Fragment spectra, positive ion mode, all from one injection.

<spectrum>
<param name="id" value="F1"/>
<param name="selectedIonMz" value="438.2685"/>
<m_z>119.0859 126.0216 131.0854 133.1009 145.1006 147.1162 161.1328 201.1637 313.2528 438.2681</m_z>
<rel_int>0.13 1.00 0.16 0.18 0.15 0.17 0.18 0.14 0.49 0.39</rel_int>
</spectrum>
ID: A weak lead: FA 22:5 amide of taurine, C24H39NO4S, [M+H]+. Confidence 0.54. Eluted at 426 s.
Fragment ions: m/z 119.0859 C9H11+ | m/z 126.0216 C2H8NO3S+ | m/z 131.0854 C10H11+ | m/z 133.1009 C10H13+ | m/z 145.1006 C11H13+ | m/z 147.1162 C11H15+ | m/z 161.1328 C12H17+ | m/z 201.1637 C15H21+ | m/z 313.2528 C22H33O+ | m/z 438.2681 precursor

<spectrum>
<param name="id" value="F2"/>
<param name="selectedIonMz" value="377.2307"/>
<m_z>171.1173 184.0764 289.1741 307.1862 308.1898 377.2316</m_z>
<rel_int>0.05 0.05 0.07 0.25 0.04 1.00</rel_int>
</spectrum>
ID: Best ion formula, uncertain: C20H34NaO5+. Confidence 0.70. Eluted at 429 s.
Fragment ions: m/z 171.1173 C13H15+ | m/z 307.1862 C16H28NaO4+ (C4H6O lost) | m/z 377.2316 precursor

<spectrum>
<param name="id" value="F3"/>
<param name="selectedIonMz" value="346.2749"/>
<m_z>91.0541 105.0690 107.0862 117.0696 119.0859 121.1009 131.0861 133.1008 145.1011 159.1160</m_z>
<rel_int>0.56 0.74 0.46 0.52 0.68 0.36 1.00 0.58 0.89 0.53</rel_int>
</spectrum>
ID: A weak lead: NAE 20:5, C22H35NO2, [M+H]+. Confidence 0.56. Eluted at 441 s.
Fragment ions: m/z 91.0541 C7H7+ | m/z 105.0690 C8H9+ | m/z 107.0862 C8H11+ | m/z 117.0696 C9H9+ | m/z 119.0859 C9H11+ | m/z 121.1009 C9H13+ | m/z 131.0861 C10H11+ | m/z 133.1008 C10H13+ | m/z 145.1011 C11H13+ | m/z 159.1160 C12H15+

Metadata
Source given for the study: food metagenome
Mass spectrometer: maXis
Material: silversides 12
Method: dilution 1x
Dataset: GFOP - subsets - Qemistree
Keywords: food, global foodomics
